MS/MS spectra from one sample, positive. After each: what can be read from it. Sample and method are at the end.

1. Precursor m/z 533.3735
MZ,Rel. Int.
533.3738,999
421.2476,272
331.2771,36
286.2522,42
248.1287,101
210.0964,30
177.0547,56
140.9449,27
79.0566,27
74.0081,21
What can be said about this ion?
Best ion formula, uncertain: C34H49N2O3+. Estimated probability 0.60. Observed at 7.2 min.
Peak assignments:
  533.3738 C34H49N2O3+ precursor
  421.2476 C26H33N2O3+ loss of C8H16
  286.2522 C20H32N+
  248.1287 C14H18NO3+
  177.0547 C10H9O3+

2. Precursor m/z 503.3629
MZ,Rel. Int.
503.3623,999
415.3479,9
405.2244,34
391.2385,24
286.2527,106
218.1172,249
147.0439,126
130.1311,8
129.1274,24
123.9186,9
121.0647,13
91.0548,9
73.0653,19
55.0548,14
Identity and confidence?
Formula candidates: C33H47N2O2+, score 0.87. The first would be C33H46N2O2 as [M+H]+. Under C33H47N2O2+: peaks explained: 391.2385 C25H31N2O2+, 286.2527 C20H32N+, 218.1172 C13H16NO2+, 147.0439 C9H7O2+, 129.1274 C8H17O+, 121.0647 C8H9O+, 73.0653 C4H9O+, 55.0548 C4H7+. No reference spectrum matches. Observed at 7.1 min.

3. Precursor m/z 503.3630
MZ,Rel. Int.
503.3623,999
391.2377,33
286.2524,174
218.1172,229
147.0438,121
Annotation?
Formula candidates: C33H47N2O2+, score 0.88. The first would be C33H46N2O2 as [M+H]+. Under C33H47N2O2+: fragment formulas: 391.2377 C25H31N2O2+, 286.2524 C20H32N+, 218.1172 C13H16NO2+, 147.0438 C9H7O2+. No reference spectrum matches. Observed at 7.1 min.

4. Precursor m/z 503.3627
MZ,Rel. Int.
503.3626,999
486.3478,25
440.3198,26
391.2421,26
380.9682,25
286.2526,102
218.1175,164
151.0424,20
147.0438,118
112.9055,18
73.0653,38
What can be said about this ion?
Formula candidates: C33H47N2O2+, score 0.81. The first would be C33H46N2O2 as [M+H]+. Under C33H47N2O2+: main product ions: 286.2526 C20H32N+, 218.1175 C13H16NO2+, 147.0438 C9H7O2+, 73.0653 C4H9O+. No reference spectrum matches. Observed at 7.1 min.

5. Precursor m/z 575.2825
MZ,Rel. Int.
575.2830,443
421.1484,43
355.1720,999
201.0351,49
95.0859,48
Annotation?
Best ion formula, uncertain: C29H44NaO10+. Estimated probability 0.51. Observed at 7.1 min.
Peak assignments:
  575.2830 C29H44NaO10+ precursor
  355.1720 C16H28NaO7+
  95.0859 C7H11+

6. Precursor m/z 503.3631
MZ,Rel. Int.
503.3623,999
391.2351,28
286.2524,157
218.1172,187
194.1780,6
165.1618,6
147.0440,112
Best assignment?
Formula candidates: C33H47N2O2+, score 0.73. The first would be C33H46N2O2 as [M+H]+. Under C33H47N2O2+: fragments: 286.2524 C20H32N+, 218.1172 C13H16NO2+, 147.0440 C9H7O2+. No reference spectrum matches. Observed at 7.1 min.

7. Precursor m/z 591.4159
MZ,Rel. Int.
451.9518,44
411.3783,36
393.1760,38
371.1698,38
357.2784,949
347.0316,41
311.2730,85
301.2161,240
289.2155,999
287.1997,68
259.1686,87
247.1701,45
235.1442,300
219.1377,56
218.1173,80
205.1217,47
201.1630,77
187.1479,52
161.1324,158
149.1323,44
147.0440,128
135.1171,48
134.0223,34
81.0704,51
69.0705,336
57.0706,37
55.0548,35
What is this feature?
Fragments with one fitting formula: 161.1324 C12H17+, 81.0704 C6H9+, 69.0705 C5H9+. Formula: undetermined. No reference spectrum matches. Observed at 7.2 min.

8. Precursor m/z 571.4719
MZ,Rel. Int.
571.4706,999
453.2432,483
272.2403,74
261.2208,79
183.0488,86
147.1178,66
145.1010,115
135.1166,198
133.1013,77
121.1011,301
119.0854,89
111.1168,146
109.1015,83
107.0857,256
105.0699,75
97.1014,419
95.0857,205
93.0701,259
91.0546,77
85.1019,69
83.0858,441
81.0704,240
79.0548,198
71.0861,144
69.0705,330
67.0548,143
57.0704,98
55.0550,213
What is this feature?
Composition C37H63O4+; not identified further. Likely class: Glycerolipids. Estimated probability 0.99. Observed at 7.2 min.
Peak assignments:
  571.4706 C37H63O4+ precursor
  261.2208 C18H29O+
  147.1178 C11H15+
  145.1010 C11H13+
  135.1166 C10H15+
  133.1013 C10H13+
  121.1011 C9H13+
  119.0854 C9H11+
  111.1168 C8H15+
  109.1015 C8H13+
  107.0857 C8H11+
  105.0699 C8H9+
  97.1014 C7H13+
  95.0857 C7H11+
  93.0701 C7H9+
  91.0546 C7H7+
  85.1019 C6H13+
  83.0858 C6H11+
  81.0704 C6H9+
  79.0548 C6H7+
  71.0861 C5H11+
  69.0705 C5H9+
  67.0548 C5H7+
  57.0704 C4H9+
  55.0550 C4H7+

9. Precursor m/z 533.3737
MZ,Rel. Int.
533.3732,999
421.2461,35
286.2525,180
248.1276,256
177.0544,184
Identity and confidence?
Best ion formula, uncertain: C34H49N2O3+. Estimated probability 0.60. Observed at 7.1 min.
Peak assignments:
  533.3732 C34H49N2O3+ precursor
  286.2525 C20H32N+
  248.1276 C14H18NO3+
  177.0544 C10H9O3+

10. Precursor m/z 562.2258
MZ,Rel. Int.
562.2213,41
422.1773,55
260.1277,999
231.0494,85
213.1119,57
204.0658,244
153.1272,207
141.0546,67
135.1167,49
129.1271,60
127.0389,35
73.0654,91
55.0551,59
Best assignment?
Fragments with one fitting formula: 153.1272 C10H17O+, 141.0546 C7H9O3+, 129.1271 C8H17O+, 73.0654 C4H9O+. Formula candidates: C26H37NNaO11+, score 0.45; C21H41NO14P+, score 0.37; C28H36NO11+, score 0.10. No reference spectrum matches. Observed at 7.1 min.

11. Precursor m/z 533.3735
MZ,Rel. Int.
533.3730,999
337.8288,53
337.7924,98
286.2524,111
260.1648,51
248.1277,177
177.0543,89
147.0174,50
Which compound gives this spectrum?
Best ion formula, uncertain: C34H49N2O3+. Estimated probability 0.60. Observed at 7.1 min.
Peak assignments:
  533.3730 C34H49N2O3+ precursor
  286.2524 C20H32N+
  260.1648 C16H22NO2+
  248.1277 C14H18NO3+
  177.0543 C10H9O3+

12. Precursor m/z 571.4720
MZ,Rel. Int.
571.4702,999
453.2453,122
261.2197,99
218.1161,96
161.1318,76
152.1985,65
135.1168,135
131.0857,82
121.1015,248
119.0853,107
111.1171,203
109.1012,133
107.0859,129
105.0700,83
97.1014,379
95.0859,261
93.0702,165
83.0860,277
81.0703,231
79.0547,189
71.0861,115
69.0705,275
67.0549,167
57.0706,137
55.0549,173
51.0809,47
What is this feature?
Best ion formula, uncertain: C37H63O4+. Observed at 7.1 min.
Peak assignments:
  571.4702 C37H63O4+ precursor
  161.1318 C12H17+
  135.1168 C10H15+
  131.0857 C10H11+
  121.1015 C9H13+
  119.0853 C9H11+
  111.1171 C8H15+
  109.1012 C8H13+
  107.0859 C8H11+
  105.0700 C8H9+
  97.1014 C7H13+
  95.0859 C7H11+
  93.0702 C7H9+
  83.0860 C6H11+
  81.0703 C6H9+
  79.0547 C6H7+
  71.0861 C5H11+
  69.0705 C5H9+
  67.0549 C5H7+
  57.0706 C4H9+
  55.0549 C4H7+

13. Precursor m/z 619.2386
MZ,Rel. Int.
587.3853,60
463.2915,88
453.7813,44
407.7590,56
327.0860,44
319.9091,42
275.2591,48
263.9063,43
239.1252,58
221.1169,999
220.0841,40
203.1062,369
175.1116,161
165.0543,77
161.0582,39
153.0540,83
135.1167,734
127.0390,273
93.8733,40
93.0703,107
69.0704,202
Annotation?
Fragments with one fitting formula: 135.1167 C10H15+, 127.0390 C6H7O3+, 93.0703 C7H9+, 69.0704 C5H9+. Formula: undetermined. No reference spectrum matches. Observed at 7.1 min.

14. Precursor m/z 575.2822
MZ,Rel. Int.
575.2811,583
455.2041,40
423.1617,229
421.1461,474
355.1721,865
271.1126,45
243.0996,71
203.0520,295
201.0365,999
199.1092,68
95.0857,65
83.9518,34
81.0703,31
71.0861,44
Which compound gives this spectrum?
Best ion formula, uncertain: C29H44NaO10+. Estimated probability 0.70. Observed at 7.1 min.
Peak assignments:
  575.2811 C29H44NaO10+ precursor
  423.1617 C19H28NaO9+ loss of C10H16O
  421.1461 C19H26NaO9+ loss of C10H18O
  355.1721 C16H28NaO7+
  271.1126 C20H15O+
  243.0996 C13H16NaO3+
  203.0520 C6H12NaO6+
  201.0365 C6H10NaO6+
  199.1092 C12H16NaO+
  95.0857 C7H11+
  71.0861 C5H11+

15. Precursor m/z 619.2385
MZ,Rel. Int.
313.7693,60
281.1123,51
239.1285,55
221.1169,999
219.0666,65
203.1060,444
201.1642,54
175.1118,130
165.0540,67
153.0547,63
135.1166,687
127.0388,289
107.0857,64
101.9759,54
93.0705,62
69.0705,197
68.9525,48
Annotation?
Fragments with one fitting formula: 153.0547 C8H9O3+, 135.1166 C10H15+, 127.0388 C6H7O3+, 107.0857 C8H11+. Formula: undetermined. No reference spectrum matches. Observed at 7.1 min.

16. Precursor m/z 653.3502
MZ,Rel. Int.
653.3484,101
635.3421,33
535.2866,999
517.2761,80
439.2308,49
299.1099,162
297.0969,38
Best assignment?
Formula candidates: C32H54NaO12+, score 0.78. The first would be C32H54O12 as [M+Na]+. Under C32H54NaO12+: fragments: 535.2866 C27H44NaO9+, 517.2761 C27H42NaO8+, 439.2308 C21H36NaO8+, 299.1099 C12H20NaO7+. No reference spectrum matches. Observed at 7.2 min.

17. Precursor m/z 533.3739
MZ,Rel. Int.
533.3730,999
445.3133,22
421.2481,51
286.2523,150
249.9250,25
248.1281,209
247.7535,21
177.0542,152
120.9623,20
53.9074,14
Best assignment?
Best ion formula, uncertain: C34H49N2O3+. Estimated probability 0.60. Observed at 7.1 min.
Peak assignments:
  533.3730 C34H49N2O3+ precursor
  421.2481 C26H33N2O3+ loss of C8H16
  286.2523 C20H32N+
  248.1281 C14H18NO3+
  177.0542 C10H9O3+

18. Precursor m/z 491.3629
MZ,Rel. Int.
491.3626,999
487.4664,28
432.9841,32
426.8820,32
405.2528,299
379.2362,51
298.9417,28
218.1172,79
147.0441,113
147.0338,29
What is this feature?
Best ion formula, uncertain: C32H47N2O2+. This ion alone may not settle the call. Estimated probability 0.71. Observed at 7.0 min.
Peak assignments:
  491.3626 C32H47N2O2+ precursor
  405.2528 C26H33N2O2+ loss of C6H14
  218.1172 C13H16NO2+
  147.0441 C9H7O2+

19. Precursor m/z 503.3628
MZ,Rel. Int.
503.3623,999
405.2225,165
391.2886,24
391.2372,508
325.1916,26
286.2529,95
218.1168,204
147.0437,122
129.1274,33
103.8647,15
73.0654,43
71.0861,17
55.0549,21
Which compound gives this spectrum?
Fragments with one fitting formula: 129.1274 C8H17O+, 73.0654 C4H9O+. Formula: undetermined. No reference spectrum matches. Observed at 7.2 min.

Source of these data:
Organism: Citrus limonia
MS platform: Orbitrap Fusion
Setting: botanical garden, adult live plants
Material: stem
Study: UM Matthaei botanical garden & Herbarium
Keywords: Plant peptides
Repository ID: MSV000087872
